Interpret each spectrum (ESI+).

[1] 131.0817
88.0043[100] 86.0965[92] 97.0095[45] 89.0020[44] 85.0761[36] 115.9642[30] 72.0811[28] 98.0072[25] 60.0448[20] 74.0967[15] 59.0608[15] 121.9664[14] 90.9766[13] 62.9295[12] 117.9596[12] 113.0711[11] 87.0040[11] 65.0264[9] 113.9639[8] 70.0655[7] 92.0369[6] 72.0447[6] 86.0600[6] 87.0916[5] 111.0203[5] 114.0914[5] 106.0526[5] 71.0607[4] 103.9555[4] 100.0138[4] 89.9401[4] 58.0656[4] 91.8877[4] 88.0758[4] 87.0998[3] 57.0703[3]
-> C5H11N2O2+; most likely C5H10N2O2 as [M+H]+. No structure assigned. Some main peaks are unassigned, so the spectrum may be mixed. RT = 7.0 min

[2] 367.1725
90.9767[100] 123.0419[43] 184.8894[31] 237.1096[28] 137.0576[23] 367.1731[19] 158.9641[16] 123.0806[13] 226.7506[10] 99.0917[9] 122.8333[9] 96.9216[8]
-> Ion formula probably C17H28NaO7+. The call may need more than this one scan. Some main peaks are unassigned, so the spectrum may be mixed. RT = 7.3 min

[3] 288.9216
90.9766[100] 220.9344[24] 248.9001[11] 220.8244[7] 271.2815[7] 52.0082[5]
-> Likely inorganic or metal-containing ion. Confidence 0.80. RT = 9.8 min

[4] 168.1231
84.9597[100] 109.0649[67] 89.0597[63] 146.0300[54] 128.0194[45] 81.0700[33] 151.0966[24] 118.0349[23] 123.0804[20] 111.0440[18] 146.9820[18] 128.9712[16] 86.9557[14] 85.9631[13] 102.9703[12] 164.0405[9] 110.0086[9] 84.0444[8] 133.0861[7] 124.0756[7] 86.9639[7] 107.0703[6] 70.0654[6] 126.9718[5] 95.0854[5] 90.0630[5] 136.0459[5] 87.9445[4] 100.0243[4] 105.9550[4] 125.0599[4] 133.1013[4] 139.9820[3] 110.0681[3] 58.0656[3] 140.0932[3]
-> C6H18NO4+; most likely C6H14O4 as [M+NH4]+. No structure assigned. Some main peaks are unassigned, so the spectrum may be mixed. RT = 8.8 min

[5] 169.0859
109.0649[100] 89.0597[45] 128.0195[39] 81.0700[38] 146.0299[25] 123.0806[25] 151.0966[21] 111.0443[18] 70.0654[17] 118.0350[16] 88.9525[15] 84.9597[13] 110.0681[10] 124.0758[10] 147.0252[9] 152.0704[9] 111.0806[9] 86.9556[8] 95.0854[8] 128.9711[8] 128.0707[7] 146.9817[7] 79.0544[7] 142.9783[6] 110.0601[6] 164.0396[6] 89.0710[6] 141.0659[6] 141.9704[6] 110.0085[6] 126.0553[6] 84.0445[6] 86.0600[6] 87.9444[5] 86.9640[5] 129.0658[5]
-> Neutral losses: CH2O2 to 123.0806, C2H4O2 to 109.0649. Small ions: 141.0659 C6H9N2O2+, 129.0658 C5H9N2O2+, 128.0707 C6H10NO2+, 126.0553 C6H8NO2+, 124.0758 C7H10NO+, 123.0806 C8H11O+, 111.0806 C7H11O+, 111.0443 C6H7O2+, 110.0601 C6H8NO+, 109.0649 C7H9O+, 95.0854 C7H11+, 89.0710 C3H9N2O+, 89.0597 C4H9O2+, 81.0700 C6H9+, 79.0544 C6H7+. Possible markers: 89.0597 (polyethylene glycol unit). No confident formula. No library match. RT = 9.8 min

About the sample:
This injection: blank injection
